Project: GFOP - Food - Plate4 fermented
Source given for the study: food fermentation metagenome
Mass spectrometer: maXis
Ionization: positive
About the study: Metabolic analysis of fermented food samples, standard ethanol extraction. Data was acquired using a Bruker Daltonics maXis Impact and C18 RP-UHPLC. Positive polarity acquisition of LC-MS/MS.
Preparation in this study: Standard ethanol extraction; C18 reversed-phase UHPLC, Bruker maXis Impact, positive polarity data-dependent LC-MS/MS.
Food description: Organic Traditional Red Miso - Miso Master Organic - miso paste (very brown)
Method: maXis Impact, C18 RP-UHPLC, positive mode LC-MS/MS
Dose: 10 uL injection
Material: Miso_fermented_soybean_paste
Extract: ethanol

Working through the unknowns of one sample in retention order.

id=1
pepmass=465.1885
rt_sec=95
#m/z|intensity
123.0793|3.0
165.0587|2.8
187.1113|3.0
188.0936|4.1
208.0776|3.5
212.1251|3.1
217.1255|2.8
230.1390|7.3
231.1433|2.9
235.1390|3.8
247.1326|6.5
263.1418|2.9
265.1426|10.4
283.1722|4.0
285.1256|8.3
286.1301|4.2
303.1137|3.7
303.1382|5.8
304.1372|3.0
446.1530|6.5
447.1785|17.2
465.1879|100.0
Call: Losses from the precursor: H2O to 447.1785, C6H12O6 to 285.1256.

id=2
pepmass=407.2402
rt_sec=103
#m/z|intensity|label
86.0943|11.3|
126.0523|8.6|
156.0813|30.4|C11H10N+
164.1077|30.7|C10H14NO+
174.0933|9.3|
194.1179|12.7|C11H16NO2+
196.1339|21.1|C11H18NO2+
197.1280|15.0|
212.1287|26.2|C11H18NO3+
230.0782|11.8|C10H14O6+•
230.1388|100.0|C11H20NO4+
231.1432|12.0|
243.1330|15.9|
245.1865|12.1|C12H25N2O3+
247.1061|17.5|
248.1504|9.3|C11H22NO5+
258.1330|14.1|
323.1975|71.7|C17H27N2O4+
324.1983|10.5|
353.2061|12.5|
371.2182|30.8|C18H31N2O6+
389.2279|11.5|
Call: Best ion formula, uncertain: C18H35N2O8+.

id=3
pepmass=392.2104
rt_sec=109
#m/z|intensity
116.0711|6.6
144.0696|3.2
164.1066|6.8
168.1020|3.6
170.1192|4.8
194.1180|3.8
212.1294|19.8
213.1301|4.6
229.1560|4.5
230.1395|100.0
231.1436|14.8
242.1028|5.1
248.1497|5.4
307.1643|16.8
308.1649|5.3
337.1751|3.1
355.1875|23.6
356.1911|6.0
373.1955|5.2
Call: Fragments with one fitting formula: 116.0711 C5H10NO2+. Ranked ion formulas (unconfirmed): C18H34NO6S+ (score 0.09, explains 47%).

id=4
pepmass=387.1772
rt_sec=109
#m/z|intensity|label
84.0453|8.3|C4H6NO+
86.0975|20.6|C5H12N+
97.0292|28.3|C5H5O2+
109.0285|8.6|C6H5O2+
132.1025|52.2|C6H14NO2+
144.1023|15.7|C7H14NO2+
162.0553|12.3|C9H8NO2+
164.0718|24.2|C9H10NO2+
164.1081|15.8|C10H14NO+
192.0662|100.0|C10H10NO3+
193.0706|9.6|
197.1285|58.4|C10H17N2O2+
198.1345|8.5|
209.1274|8.5|
210.1157|8.2|
212.1305|8.5|
230.1409|28.1|
243.1351|59.1|C11H19N2O4+
275.1393|10.1|C15H19N2O3+
307.1665|7.8|C16H23N2O4+
321.1454|21.5|C16H21N2O5+
351.1557|10.0|C17H23N2O6+
Call: Best ion formula, uncertain: C17H27N2O8+.

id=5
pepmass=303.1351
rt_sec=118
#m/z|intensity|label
182.0840|3.6|
195.0923|100.0|C13H11N2+
196.0955|12.9|
206.0821|3.6|
207.0934|9.8|
208.0989|3.6|
224.0964|4.0|
225.0999|5.0|
237.1054|3.3|
267.1143|5.3|C16H15N2O2+
285.1235|37.1|C16H17N2O3+
286.1221|5.4|
303.1349|8.1|precursor
Call: Tentatively Aspergillspin B, OCC(O)C(O)CC(O)c1nccc2c1[nH]c1ccccc12 (C16H18N2O4, [M+H]+). Class: Harmala alkaloids.
Candidates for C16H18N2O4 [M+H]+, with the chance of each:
Aspergillspin B, OCC(O)C(O)CC(O)c1nccc2c1[nH]c1ccccc12, p=63%
not listed, p=37%

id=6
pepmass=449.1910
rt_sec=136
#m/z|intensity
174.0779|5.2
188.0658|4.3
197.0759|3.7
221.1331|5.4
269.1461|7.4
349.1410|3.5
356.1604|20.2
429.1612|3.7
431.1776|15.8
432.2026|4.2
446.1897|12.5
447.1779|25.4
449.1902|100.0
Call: Composition C20H30N2NaO8+; not identified further. Another ion of the same compound would help confirm this.

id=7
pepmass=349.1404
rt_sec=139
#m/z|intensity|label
144.0818|27.8|C10H10N+
156.0803|17.3|
169.0787|28.8|
170.0600|27.2|C11H8NO+
171.0657|16.7|C8H11O4+
171.0944|16.3|
180.0809|12.5|C13H10N+
188.0708|13.0|C11H10NO2+
194.0932|14.6|
208.0757|52.9|C14H10NO+
210.0891|17.9|C11H14O4+•
212.1088|27.2|
215.0828|18.9|C12H11N2O2+
229.0968|18.6|
230.1169|25.1|
243.0777|25.3|C13H11N2O3+
244.0843|22.2|C13H12N2O3+•
254.0828|51.0|C15H12NO3+
255.0863|13.1|
285.1227|13.9|
331.1303|100.0|C17H19N2O5+
332.1330|12.3|
Call: C17H21N2O6+; most likely C17H20N2O6 as [M+H]+. No structure assigned.

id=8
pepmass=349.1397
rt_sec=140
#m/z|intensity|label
130.0634|14.9|
144.0821|30.4|C10H10N+
156.0791|18.2|
168.0782|13.4|C9H12O3+•
170.0619|35.0|
171.0927|25.7|C11H11N2+
180.0842|20.5|
183.0926|19.1|C12H11N2+
194.0969|18.1|C14H12N+
196.0750|17.5|
208.0767|39.5|C14H10NO+
212.1059|24.5|C11H16O4+•
229.0968|13.3|
230.1180|25.7|C14H16NO2+
236.0686|16.8|C12H12O5+•
244.0831|18.8|C10H14NO6+
254.0827|74.8|C15H12NO3+
257.0963|13.3|
285.1255|20.3|
286.1101|13.1|
331.1285|100.0|
332.1364|16.0|
Call: C17H21N2O6+; most likely C17H20N2O6 as [M+H]+. No structure assigned.
